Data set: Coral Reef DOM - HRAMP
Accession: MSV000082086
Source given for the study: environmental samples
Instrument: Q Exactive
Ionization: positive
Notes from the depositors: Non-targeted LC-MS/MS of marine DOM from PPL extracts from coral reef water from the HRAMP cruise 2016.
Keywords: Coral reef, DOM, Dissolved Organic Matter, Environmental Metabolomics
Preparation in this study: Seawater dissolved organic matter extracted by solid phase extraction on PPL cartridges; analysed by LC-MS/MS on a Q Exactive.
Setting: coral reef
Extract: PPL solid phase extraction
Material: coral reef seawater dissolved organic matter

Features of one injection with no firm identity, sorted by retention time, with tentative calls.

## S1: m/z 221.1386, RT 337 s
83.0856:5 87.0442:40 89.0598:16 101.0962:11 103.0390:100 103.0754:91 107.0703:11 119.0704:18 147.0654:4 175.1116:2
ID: Small ions: 119.0704 C5H11O3+, 107.0703 C4H11O3+, 103.0754 C5H11O2+, 103.0390 C4H7O3+, 101.0962 C6H13O+, 89.0598 C4H9O2+, 87.0442 C4H7O2+. Possible markers: 89.0598 (polyethylene glycol unit).

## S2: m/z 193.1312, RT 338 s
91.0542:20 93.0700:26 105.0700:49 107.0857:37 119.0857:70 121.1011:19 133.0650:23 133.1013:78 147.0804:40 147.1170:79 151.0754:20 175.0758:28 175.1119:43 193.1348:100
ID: Not annotated.

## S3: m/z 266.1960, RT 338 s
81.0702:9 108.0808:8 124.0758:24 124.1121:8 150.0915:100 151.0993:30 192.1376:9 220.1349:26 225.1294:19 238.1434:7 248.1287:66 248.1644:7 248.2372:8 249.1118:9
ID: Small ions: 81.0702 C6H9+.

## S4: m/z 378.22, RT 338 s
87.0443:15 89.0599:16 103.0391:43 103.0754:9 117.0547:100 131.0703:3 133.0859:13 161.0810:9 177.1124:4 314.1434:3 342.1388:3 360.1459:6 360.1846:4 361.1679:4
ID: Small ions: 161.0810 C7H13O4+, 133.0859 C6H13O3+, 117.0547 C5H9O3+, 103.0754 C5H11O2+, 103.0391 C4H7O3+, 89.0599 C4H9O2+, 87.0443 C4H7O2+. Possible markers: 89.0599 (polyethylene glycol unit).

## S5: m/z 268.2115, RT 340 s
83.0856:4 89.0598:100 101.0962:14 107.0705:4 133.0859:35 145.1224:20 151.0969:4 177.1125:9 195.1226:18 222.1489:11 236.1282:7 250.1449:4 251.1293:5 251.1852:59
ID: Unassigned.

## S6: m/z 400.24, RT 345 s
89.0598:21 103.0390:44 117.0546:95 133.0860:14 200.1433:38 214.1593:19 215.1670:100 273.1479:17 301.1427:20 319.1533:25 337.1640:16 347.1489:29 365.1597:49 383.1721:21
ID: Small ions: 133.0860 C6H13O3+, 117.0546 C5H9O3+, 103.0390 C4H7O3+, 89.0598 C4H9O2+. Possible markers: 89.0598 (polyethylene glycol unit).

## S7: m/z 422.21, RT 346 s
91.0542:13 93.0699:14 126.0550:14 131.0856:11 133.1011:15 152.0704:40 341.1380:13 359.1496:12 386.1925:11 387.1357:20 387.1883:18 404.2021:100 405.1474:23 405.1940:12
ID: Small ions: 152.0704 C8H10NO2+, 133.1011 C10H13+, 131.0856 C10H11+, 126.0550 C6H8NO2+, 93.0699 C7H9+, 91.0542 C7H7+.

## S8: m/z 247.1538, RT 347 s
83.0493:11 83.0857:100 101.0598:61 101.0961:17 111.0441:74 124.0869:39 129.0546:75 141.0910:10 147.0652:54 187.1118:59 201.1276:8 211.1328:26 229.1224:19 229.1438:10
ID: Small ions: 141.0910 C8H13O2+, 129.0546 C6H9O3+, 124.0869 C6H10N3+, 101.0961 C6H13O+, 101.0598 C5H9O2+, 83.0857 C6H11+, 83.0493 C5H7O+.

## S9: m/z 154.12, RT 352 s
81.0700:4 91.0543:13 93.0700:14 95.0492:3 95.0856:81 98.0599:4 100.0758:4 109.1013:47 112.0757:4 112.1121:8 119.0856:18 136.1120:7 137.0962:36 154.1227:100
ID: Small ions: 112.1121 C7H14N+.

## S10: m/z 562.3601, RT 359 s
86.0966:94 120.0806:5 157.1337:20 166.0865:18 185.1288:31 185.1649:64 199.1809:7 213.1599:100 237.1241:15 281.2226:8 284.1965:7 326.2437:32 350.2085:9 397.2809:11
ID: Small ions: 166.0865 C9H12NO2+, 157.1337 C8H17N2O+, 120.0806 C8H10N+, 86.0966 C5H12N+. Possible markers: 86.0966 (leucine or isoleucine immonium).

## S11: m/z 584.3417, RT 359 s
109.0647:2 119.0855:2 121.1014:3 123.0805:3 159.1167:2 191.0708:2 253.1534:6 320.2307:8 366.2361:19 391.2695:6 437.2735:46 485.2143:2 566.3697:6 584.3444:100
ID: Small ions: 123.0805 C8H11O+, 121.1014 C9H13+.

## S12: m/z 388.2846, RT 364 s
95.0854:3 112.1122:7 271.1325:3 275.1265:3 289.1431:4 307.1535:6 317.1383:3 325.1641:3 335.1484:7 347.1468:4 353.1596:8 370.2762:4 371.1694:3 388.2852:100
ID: Small ions: 112.1122 C7H14N+, 95.0854 C7H11+.

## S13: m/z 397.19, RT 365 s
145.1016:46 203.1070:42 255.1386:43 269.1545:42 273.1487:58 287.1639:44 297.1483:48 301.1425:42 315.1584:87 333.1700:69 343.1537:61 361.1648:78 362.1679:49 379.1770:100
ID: Probably not a sample metabolite as such: calcium adduct ion, CaC16H36NO5Cl+. (p = 0.57)

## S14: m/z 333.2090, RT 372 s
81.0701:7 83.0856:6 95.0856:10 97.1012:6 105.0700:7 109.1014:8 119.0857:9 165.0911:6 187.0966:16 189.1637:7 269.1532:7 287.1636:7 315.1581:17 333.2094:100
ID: Small ions: 119.0857 C9H11+, 109.1014 C8H13+, 105.0700 C8H9+, 97.1012 C7H13+, 95.0856 C7H11+, 83.0856 C6H11+, 81.0701 C6H9+.

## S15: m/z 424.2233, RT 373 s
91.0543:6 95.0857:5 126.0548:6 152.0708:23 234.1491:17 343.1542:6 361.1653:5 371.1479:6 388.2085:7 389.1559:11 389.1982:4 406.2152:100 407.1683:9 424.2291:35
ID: Small ions: 152.0708 C8H10NO2+, 126.0548 C6H8NO2+, 91.0543 C7H7+.

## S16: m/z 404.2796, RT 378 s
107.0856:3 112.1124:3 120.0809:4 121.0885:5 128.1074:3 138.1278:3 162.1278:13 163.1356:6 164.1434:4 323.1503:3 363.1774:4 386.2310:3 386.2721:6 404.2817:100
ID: Small ions: 164.1434 C11H18N+, 162.1278 C11H16N+, 138.1278 C9H16N+, 128.1074 C7H14NO+, 120.0809 C8H10N+, 112.1124 C7H14N+, 107.0856 C8H11+. Possible markers: 120.0809 (phenylalanine immonium).

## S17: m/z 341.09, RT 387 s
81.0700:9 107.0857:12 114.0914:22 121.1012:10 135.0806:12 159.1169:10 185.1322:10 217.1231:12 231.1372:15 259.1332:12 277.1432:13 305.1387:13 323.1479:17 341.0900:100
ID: Small ions: 159.1169 C12H15+, 135.0806 C9H11O+, 121.1012 C9H13+, 114.0914 C6H12NO+, 107.0857 C8H11+, 81.0700 C6H9+.

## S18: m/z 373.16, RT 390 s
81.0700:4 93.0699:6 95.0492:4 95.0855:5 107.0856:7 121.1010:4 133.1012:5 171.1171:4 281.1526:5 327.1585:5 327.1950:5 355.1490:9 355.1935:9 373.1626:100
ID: Small ions: 171.1171 C13H15+, 133.1012 C10H13+, 121.1010 C9H13+, 107.0856 C8H11+, 95.0855 C7H11+, 95.0492 C6H7O+, 93.0699 C7H9+, 81.0700 C6H9+.

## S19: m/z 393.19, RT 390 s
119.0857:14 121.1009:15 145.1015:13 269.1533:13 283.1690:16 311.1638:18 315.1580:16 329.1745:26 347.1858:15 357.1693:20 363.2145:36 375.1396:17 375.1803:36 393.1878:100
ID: Small ions: 145.1015 C11H13+, 121.1009 C9H13+, 119.0857 C9H11+.

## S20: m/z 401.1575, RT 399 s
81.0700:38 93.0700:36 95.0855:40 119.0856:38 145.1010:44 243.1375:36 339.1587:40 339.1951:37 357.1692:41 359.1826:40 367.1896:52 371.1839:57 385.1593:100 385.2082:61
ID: Small ions: 145.1010 C11H13+, 119.0856 C9H11+, 95.0855 C7H11+, 93.0700 C7H9+, 81.0700 C6H9+.

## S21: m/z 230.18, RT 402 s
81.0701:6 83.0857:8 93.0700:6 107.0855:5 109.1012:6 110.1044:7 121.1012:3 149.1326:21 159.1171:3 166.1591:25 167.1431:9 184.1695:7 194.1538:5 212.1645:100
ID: No annotation.

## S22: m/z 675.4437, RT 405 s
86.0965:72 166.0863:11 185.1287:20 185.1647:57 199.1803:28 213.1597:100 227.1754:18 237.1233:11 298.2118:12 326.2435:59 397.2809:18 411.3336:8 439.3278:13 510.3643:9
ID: Small ions: 86.0965 C5H12N+. Possible markers: 86.0965 (leucine or isoleucine immonium).

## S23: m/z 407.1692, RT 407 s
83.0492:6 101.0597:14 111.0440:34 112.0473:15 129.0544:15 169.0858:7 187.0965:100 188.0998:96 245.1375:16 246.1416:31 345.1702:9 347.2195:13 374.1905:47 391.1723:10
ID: Small ions: 129.0544 C6H9O3+, 111.0440 C6H7O2+, 101.0597 C5H9O2+, 83.0492 C5H7O+.

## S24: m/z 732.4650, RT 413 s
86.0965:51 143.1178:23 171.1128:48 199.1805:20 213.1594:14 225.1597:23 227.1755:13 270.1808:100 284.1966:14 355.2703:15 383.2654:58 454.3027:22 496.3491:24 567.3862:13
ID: Small ions: 171.1128 C8H15N2O2+, 143.1178 C7H15N2O+, 86.0965 C5H12N+. Possible markers: 86.0965 (leucine or isoleucine immonium).

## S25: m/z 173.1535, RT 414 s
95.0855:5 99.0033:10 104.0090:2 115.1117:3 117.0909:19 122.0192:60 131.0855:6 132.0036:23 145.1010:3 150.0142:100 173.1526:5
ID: Small ions: 117.0909 C6H13O2+.

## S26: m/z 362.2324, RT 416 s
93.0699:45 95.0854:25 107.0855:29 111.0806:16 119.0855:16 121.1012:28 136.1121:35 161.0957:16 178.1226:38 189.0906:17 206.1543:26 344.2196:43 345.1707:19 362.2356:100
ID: Small ions: 136.1121 C9H14N+, 121.1012 C9H13+, 119.0855 C9H11+, 111.0806 C7H11O+, 107.0855 C8H11+, 95.0854 C7H11+, 93.0699 C7H9+.

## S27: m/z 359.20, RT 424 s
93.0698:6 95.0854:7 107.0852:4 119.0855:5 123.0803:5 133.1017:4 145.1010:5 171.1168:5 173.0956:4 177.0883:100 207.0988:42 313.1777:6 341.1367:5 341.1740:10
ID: Small ions: 171.1168 C13H15+, 145.1010 C11H13+, 119.0855 C9H11+, 95.0854 C7H11+, 93.0698 C7H9+.

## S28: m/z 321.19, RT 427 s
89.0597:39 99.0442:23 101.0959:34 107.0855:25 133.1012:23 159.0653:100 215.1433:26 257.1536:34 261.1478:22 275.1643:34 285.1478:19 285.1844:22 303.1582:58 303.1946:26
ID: Small ions: 159.0653 C7H11O4+, 133.1012 C10H13+, 107.0855 C8H11+, 101.0959 C6H13O+, 99.0442 C5H7O2+, 89.0597 C4H9O2+. Possible markers: 89.0597 (polyethylene glycol unit).

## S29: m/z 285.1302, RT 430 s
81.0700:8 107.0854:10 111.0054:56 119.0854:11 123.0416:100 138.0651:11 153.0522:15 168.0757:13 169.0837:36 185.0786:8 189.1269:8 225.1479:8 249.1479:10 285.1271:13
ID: Small ions: 119.0854 C9H11+, 107.0854 C8H11+, 81.0700 C6H9+.
